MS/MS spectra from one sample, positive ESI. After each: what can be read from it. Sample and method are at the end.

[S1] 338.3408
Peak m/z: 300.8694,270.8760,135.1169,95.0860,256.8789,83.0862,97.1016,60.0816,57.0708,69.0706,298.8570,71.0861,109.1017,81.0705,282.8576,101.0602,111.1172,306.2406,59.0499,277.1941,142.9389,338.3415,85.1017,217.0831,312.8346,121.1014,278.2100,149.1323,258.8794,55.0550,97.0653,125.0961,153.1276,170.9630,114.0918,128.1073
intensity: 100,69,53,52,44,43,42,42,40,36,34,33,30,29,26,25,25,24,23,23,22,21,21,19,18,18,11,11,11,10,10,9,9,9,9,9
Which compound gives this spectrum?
The ion is C22H44NO+. Estimated probability 0.99. tR 53.0 min.
Annotated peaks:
55.0550: C4H7+
57.0708: C4H9+
59.0499: C3H7O+
60.0816: C3H10N+
69.0706: C5H9+
71.0861: C5H11+
81.0705: C6H9+
83.0862: C6H11+
85.1017: C6H13+
95.0860: C7H11+
97.0653: C6H9O+
97.1016: C7H13+
109.1017: C8H13+
111.1172: C8H15+
114.0918: C6H12NO+
121.1014: C9H13+
125.0961: C8H13O+
128.1073: C7H14NO+
135.1169: C10H15+
149.1323: C11H17+
153.1276: C10H17O+
338.3415: precursor

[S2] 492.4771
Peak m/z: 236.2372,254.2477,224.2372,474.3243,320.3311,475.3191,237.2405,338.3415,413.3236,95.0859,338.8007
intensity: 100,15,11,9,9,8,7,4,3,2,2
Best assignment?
A weak lead: Cer 32:1;O2, C32H63NO3, [M+H-H2O]+. Estimated probability 0.65. tR 52.9 min.
Annotated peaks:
224.2372: C15H30N+
236.2372: C16H30N+
254.2477: C16H32NO+
320.3311: C22H42N+
338.3415: C22H44NO+

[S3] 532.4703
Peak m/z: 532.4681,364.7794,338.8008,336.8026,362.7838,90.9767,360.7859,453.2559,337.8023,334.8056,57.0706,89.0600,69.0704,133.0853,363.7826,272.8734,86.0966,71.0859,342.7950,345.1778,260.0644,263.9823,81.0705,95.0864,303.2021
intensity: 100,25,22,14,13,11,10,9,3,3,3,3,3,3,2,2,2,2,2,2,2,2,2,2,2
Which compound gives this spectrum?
By mass alone: 89.0600 C4H9O2+, 86.0966 C5H12N+, 81.0705 C6H9+, 71.0859 C5H11+, 69.0704 C5H9+, 57.0706 C4H9+. tR 53.2 min.

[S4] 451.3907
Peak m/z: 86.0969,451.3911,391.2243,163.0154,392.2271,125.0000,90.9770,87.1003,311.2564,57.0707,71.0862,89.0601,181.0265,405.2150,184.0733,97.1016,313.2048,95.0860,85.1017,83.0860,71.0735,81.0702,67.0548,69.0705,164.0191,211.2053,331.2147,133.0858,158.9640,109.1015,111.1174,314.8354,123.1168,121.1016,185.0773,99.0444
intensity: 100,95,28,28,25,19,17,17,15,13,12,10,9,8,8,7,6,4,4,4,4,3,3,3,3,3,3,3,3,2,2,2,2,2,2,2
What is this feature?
By mass alone: 97.1016 C7H13+, 89.0601 C4H9O2+, 86.0969 C5H12N+, 71.0862 C5H11+. tR 53.3 min.

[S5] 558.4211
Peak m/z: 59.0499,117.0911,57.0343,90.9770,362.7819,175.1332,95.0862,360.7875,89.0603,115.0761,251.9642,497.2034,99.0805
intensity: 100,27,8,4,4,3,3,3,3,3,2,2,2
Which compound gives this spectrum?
Tentatively PPG (9), CC(O)COC(C)COC(C)COC(C)COC(C)COC(C)COC(C)COC(C)COC(C)CO (C27H56O10, [M+NH4]+). Estimated probability 0.58. tR 53.3 min.
Annotated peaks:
57.0343: C3H5O+
59.0499: C3H7O+
117.0911: C6H13O2+
Candidates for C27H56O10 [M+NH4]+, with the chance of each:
PPG (9), CC(O)COC(C)COC(C)COC(C)COC(C)COC(C)COC(C)COC(C)COC(C)CO 58%
something else 42%

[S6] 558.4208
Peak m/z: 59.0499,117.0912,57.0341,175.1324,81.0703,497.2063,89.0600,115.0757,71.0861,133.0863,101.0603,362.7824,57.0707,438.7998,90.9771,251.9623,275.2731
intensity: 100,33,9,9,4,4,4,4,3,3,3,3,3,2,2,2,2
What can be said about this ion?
Tentatively PPG (9), CC(O)COC(C)COC(C)COC(C)COC(C)COC(C)COC(C)COC(C)COC(C)CO (C27H56O10, [M+NH4]+). Likely class: Organooxygen compounds. Estimated probability 0.57. tR 52.9 min.
Annotated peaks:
57.0341: C3H5O+
59.0499: C3H7O+
117.0912: C6H13O2+
175.1324: C9H19O3+
Candidates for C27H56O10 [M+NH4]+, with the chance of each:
PPG (9), CC(O)COC(C)COC(C)COC(C)COC(C)COC(C)COC(C)COC(C)COC(C)CO 57%
something else 43%

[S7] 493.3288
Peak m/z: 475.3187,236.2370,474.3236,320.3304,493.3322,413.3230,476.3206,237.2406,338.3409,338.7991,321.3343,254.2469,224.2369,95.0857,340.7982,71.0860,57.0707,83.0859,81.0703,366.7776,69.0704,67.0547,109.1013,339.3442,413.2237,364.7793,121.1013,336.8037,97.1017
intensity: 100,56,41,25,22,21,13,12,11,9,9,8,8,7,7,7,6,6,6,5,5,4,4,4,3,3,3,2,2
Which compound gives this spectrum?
Precursor loses H2O to 475.3187. By mass alone: 95.0857 C7H11+, 83.0859 C6H11+, 81.0703 C6H9+, 71.0860 C5H11+. tR 53.1 min.

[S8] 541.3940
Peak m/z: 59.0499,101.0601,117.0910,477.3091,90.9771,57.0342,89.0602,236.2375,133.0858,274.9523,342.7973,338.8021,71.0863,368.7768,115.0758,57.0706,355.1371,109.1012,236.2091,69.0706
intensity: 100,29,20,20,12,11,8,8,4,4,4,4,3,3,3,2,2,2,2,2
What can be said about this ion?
Tentatively PPG (9), CC(O)COC(C)COC(C)COC(C)COC(C)COC(C)COC(C)COC(C)COC(C)CO (C27H56O10, [M+H]+). Estimated probability 0.62. tR 52.9 min.
Annotated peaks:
57.0342: C3H5O+
59.0499: C3H7O+
89.0602: C4H9O2+
101.0601: C5H9O2+
117.0910: C6H13O2+
133.0858: C6H13O3+
Candidates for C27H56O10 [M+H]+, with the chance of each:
PPG (9), CC(O)COC(C)COC(C)COC(C)COC(C)COC(C)COC(C)COC(C)COC(C)CO 62%
something else 38%

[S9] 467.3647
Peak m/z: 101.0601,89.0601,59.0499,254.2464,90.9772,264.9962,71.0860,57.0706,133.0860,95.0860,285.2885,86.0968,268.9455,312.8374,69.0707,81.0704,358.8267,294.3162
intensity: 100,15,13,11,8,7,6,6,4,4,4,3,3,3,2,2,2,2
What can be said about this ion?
Candidate ion formulas, none certain: C28H52O3P+ 0.26. By mass alone: 101.0601 C5H9O2+, 89.0601 C4H9O2+, 71.0860 C5H11+, 57.0706 C4H9+. tR 53.1 min.

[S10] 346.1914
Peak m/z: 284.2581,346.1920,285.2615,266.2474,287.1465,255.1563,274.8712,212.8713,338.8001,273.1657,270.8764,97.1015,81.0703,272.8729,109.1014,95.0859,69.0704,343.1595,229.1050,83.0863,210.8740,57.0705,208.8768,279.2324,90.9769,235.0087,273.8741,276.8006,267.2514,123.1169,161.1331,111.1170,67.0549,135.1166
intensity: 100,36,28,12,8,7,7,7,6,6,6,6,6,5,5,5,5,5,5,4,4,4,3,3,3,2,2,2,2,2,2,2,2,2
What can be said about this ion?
By mass alone: 109.1014 C8H13+, 97.1015 C7H13+, 95.0859 C7H11+, 81.0703 C6H9+. tR 53.1 min.

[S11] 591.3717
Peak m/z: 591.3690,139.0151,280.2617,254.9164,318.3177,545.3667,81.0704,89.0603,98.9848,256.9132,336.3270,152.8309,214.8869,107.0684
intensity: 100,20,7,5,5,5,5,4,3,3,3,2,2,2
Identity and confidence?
Precursor loses CH2O2 to 545.3667. By mass alone: 89.0603 C4H9O2+, 81.0704 C6H9+. tR 52.8 min.

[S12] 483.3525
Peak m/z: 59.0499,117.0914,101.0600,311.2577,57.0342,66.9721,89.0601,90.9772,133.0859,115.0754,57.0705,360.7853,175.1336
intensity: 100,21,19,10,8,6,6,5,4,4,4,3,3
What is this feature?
[M+H]+ of C24H50O9; probably PPG (8), CC(O)COC(C)COC(C)COC(C)COC(C)COC(C)COC(C)COC(C)CO or a near isomer. Estimated probability 0.80. tR 53.0 min.
Annotated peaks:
57.0342: C3H5O+
59.0499: C3H7O+
89.0601: C4H9O2+
101.0600: C5H9O2+
117.0914: C6H13O2+
Candidates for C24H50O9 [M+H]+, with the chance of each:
PPG (8), CC(O)COC(C)COC(C)COC(C)COC(C)COC(C)COC(C)COC(C)CO 21%
CC(O)COC(C)COC(C)COC(C)COCC(C)OCC(C)OCC(C)OCC(C)O 13%
something else 66%

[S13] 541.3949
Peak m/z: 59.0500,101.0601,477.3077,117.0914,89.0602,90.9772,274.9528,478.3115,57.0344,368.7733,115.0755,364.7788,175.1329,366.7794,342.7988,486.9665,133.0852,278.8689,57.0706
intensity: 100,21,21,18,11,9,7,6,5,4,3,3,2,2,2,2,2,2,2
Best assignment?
Tentatively PPG (9), CC(O)COC(C)COC(C)COC(C)COC(C)COC(C)COC(C)COC(C)COC(C)CO (C27H56O10, [M+H]+). Likely class: Organooxygen compounds. Estimated probability 0.61. tR 53.2 min.
Annotated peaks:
57.0344: C3H5O+
59.0500: C3H7O+
89.0602: C4H9O2+
101.0601: C5H9O2+
117.0914: C6H13O2+
Candidates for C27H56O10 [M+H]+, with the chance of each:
PPG (9), CC(O)COC(C)COC(C)COC(C)COC(C)COC(C)COC(C)COC(C)COC(C)CO 61%
something else 39%

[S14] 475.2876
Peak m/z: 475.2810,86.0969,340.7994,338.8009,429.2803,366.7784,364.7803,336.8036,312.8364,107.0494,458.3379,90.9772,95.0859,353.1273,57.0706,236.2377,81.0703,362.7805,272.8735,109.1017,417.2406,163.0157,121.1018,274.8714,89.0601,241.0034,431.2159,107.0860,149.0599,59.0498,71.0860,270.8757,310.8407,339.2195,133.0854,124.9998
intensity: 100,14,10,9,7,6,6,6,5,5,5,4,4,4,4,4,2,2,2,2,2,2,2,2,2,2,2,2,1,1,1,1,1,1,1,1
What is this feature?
By mass alone: 121.1018 C9H13+, 109.1017 C8H13+, 107.0860 C8H11+, 107.0494 C7H7O+, 95.0859 C7H11+, 89.0601 C4H9O2+, 86.0969 C5H12N+, 81.0703 C6H9+, 71.0860 C5H11+, 59.0498 C3H7O+, 57.0706 C4H9+. tR 53.1 min.

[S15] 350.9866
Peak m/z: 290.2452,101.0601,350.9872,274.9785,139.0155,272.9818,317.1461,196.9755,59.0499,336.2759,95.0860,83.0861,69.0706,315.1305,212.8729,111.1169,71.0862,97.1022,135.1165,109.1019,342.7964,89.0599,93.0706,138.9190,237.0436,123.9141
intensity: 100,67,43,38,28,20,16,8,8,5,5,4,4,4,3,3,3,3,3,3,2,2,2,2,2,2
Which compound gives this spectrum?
By mass alone: 101.0601 C5H9O2+, 59.0499 C3H7O+. tR 52.9 min.

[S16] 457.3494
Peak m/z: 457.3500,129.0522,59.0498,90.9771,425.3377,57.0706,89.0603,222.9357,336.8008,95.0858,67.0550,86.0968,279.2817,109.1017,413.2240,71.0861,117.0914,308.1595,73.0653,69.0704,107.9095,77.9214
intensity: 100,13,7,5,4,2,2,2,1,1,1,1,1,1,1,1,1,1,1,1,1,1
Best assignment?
By mass alone: 117.0914 C6H13O2+, 109.1017 C8H13+, 95.0858 C7H11+, 89.0603 C4H9O2+, 86.0968 C5H12N+, 73.0653 C4H9O+, 71.0861 C5H11+, 69.0704 C5H9+, 59.0498 C3H7O+. tR 53.1 min.

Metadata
Species: Bathymodiolus puteoserpentis
MS platform: Q Exactive
Preparation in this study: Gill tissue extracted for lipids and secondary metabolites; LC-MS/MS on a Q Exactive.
Material: gill tissue
Dataset: Bathymodiolus comp
